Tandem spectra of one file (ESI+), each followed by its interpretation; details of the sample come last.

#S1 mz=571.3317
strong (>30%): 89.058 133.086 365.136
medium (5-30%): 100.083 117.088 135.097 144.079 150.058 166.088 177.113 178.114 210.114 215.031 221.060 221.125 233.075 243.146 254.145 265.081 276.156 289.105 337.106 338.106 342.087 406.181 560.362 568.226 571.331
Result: Fragments with one fitting formula: 133.086 C6H13O3+. Often a marker: 133.086 (polyethylene glycol unit); isomers are possible. Eluted at 3.4 min.

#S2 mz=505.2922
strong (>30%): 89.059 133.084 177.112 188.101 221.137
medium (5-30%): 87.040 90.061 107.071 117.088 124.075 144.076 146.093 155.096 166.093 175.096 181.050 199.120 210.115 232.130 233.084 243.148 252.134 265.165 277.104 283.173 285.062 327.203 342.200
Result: Fragments with one fitting formula: 144.076 C5H10N3O2+, 107.071 C4H11O3+, 89.059 C4H9O2+. Often a marker: 89.059 (polyethylene glycol unit); isomers are possible. Eluted at 3.3 min.

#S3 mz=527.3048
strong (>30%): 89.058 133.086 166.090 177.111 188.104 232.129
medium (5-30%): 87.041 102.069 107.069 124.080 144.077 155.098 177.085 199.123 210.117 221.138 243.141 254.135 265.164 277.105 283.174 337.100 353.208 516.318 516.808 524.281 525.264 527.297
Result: Tentative composition C24H47O12+. This scan alone may not settle the call. Eluted at 3.3 min.

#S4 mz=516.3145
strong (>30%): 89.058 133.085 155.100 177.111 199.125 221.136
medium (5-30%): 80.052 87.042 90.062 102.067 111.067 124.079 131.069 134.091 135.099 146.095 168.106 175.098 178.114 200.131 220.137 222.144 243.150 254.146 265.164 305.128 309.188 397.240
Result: Tentative composition C26H46NO9+. This scan alone may not settle the call. Eluted at 3.3 min.

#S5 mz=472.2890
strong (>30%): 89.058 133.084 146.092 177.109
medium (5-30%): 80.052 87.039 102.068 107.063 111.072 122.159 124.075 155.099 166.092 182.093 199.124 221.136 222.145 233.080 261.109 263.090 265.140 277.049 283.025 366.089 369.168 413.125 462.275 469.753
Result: Composition C24H42NO8+; not identified further. This scan alone may not settle the call. Some main peaks are unassigned, so the spectrum may be mixed. Eluted at 3.2 min.

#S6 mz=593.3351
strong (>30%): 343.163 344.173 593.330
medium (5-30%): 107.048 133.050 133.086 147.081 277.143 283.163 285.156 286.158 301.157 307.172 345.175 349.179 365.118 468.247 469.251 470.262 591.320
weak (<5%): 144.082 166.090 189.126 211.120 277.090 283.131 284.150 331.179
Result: C33H45N4O6+; most likely C33H44N4O6 as [M+H]+. No structure assigned. Likely class: Tetrapyrroles and derivatives. This scan alone may not settle the call. Confidence 0.78. Eluted at 3.5 min.
Peaks:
- 133.050 C6H5N4+
- 147.081 C10H11O+
- 283.163 C14H23N2O4+
- 284.150 C14H22NO5+
- 285.156 C12H21N4O4+
- 331.179 C22H23N2O+
- 343.163 C19H23N2O4+
- 344.173 C19H24N2O4+•
- 349.179 C23H25O3+
- 468.247 C26H34N3O5+
- 470.262 C26H36N3O5+
- 593.330 C33H45N4O6+ (precursor)
Candidates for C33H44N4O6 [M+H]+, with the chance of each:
- CCC1=C(C)C(=O)NC1CC1=NC(=Cc2[nH]c(CC3NC(=O)C(CC)C3C)c(C)c2CCC(=O)O)C(CCC(=O)O)=C1C (in silico), p=10%
- CCC=C(C)C(Cc1[nH]c(C=C2N=C(CC3NC(=O)C(C)=C3CC)C(C)=C2CCC(=O)O)c(CCC(=O)O)c1C)NC=O, p=3%
- other, p=87%

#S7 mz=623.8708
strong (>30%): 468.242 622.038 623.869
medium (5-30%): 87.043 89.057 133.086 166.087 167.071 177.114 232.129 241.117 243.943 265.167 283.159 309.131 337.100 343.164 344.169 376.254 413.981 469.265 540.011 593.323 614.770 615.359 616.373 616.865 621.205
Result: Fragments with one fitting formula: 167.071 C9H11O3+, 166.087 C9H12NO2+, 87.043 C4H7O2+. Eluted at 3.5 min.

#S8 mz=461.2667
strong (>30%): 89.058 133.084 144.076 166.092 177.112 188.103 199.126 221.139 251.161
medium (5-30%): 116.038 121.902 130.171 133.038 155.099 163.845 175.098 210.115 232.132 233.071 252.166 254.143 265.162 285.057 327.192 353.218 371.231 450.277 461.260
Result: Tentative composition C25H37N2O6+. This scan alone may not settle the call. Eluted at 3.2 min.

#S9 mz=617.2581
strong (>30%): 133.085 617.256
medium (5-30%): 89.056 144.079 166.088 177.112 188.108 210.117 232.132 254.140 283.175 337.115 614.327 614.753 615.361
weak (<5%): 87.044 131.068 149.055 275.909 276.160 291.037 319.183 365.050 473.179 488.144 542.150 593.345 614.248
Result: Tentative composition C30H42NaO12+. This scan alone may not settle the call. Eluted at 3.5 min.

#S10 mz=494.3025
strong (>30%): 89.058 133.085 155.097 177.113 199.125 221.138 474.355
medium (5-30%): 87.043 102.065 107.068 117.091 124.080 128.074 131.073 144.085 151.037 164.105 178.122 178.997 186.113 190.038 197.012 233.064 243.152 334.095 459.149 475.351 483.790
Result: Fragments with one fitting formula: 102.065 C3H8N3O+. Eluted at 3.3 min.

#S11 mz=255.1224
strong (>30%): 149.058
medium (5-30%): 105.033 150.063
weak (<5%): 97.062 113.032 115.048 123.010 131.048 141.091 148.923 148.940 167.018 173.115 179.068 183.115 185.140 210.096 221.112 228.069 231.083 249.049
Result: Tentative composition C13H19O5+. This scan alone may not settle the call. Eluted at 3.3 min.

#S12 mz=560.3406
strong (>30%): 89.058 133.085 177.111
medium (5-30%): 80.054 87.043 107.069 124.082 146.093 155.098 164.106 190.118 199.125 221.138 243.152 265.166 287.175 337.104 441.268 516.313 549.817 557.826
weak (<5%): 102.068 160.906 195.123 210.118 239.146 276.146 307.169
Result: Tentative composition C28H50NO10+. This scan alone may not settle the call. Confidence 0.80. Eluted at 3.4 min.
Peaks:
- 87.043 C4H7O2+
- 133.085 C6H13O3+
- 164.106 C10H14NO+
- 177.111 C8H17O4+
- 195.123 C8H19O5+
- 221.138 C10H21O5+
- 265.166 C15H23NO3+•
- 307.169 C21H23O2+
- 441.268 C20H41O10+
- 516.313 C26H46NO9+

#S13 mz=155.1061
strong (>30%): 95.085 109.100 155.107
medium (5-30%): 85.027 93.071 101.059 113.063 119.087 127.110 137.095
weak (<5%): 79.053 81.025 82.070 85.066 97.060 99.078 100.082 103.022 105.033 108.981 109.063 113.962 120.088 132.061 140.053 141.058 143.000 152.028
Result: Composition C9H15O2+; not identified further. This scan alone may not settle the call. Eluted at 3.4 min.

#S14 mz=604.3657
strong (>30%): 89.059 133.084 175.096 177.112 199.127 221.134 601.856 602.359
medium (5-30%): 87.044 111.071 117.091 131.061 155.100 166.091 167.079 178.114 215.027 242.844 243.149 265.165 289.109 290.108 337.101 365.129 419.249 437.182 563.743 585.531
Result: Composition C30H54NO11+; not identified further. This scan alone may not settle the call. Eluted at 3.5 min.

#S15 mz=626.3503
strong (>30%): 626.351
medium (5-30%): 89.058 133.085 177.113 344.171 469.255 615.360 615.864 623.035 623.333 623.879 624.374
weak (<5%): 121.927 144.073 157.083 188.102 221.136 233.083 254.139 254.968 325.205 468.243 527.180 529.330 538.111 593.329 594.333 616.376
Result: Composition C30H53NNaO11+; not identified further. This ion alone may not settle the call. Eluted at 3.5 min.

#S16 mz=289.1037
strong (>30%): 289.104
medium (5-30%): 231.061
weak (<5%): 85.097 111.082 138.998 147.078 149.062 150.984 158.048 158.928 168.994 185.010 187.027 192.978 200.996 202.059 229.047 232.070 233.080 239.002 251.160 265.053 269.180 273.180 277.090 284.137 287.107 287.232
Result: Tentative composition C14H18NaO5+. This scan alone may not settle the call. Eluted at 3.4 min.

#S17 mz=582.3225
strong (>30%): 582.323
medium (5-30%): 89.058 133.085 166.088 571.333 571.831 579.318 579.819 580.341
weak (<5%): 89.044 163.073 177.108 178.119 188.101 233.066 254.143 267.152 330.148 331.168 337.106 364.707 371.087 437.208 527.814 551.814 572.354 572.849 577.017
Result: Tentative composition C28H49NNaO10+. This ion alone may not settle the call. Eluted at 3.4 min.

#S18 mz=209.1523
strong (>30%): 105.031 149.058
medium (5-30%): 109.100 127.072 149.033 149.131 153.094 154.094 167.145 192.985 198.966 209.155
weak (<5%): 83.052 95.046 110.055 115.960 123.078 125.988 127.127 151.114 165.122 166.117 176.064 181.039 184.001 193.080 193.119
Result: Composition C13H21O2+; not identified further. This scan alone may not settle the call. Some main peaks are unassigned, so the spectrum may be mixed. Eluted at 3.4 min.

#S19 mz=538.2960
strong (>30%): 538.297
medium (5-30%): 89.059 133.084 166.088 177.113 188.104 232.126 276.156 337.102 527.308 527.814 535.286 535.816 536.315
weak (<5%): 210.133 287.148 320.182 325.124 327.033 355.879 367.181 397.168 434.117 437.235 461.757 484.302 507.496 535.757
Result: Tentative composition C26H45NNaO9+. This ion alone may not settle the call. Eluted at 3.4 min.

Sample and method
Sample origin: Homo sapiens
Instrument: maXis
Material: feces
Title: Danone fermentation study
